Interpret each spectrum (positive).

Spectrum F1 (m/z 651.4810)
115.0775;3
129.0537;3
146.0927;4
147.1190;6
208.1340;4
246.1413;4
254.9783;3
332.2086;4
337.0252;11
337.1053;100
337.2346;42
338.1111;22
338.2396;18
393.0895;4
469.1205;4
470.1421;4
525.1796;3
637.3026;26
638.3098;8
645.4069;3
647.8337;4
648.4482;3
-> Ion formula probably C36H68NaO8+. A better scan would help confirm this. It comes off at 7.5 min.

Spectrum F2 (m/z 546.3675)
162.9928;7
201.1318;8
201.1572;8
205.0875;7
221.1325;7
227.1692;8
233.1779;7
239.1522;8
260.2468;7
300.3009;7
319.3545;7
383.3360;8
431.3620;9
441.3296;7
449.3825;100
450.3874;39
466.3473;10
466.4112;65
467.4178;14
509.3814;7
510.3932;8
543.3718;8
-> Likely formula C25H52O9S ([M+NH4]+, ion C25H56NO9S+). It comes off at 8.3 min.

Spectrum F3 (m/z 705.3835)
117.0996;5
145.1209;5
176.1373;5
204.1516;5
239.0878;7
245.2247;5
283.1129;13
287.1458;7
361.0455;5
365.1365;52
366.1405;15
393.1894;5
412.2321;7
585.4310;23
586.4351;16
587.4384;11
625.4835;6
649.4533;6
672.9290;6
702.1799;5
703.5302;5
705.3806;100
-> Ion formula probably C36H58NaO12+. It comes off at 8.4 min.

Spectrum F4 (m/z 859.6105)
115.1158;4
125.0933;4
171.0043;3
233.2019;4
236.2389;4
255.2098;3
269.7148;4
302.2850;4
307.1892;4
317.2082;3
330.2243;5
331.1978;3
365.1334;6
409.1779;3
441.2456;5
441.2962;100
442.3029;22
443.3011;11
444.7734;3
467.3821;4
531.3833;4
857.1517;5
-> Ion formula probably C52H84NaO8+. Another ion of the same compound would help confirm this. It comes off at 8.8 min.

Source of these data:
Sample origin: Homo sapiens
MS platform: maXis
Preparation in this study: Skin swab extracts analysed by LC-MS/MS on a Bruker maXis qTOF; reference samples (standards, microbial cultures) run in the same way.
This injection: material: skin swab
Data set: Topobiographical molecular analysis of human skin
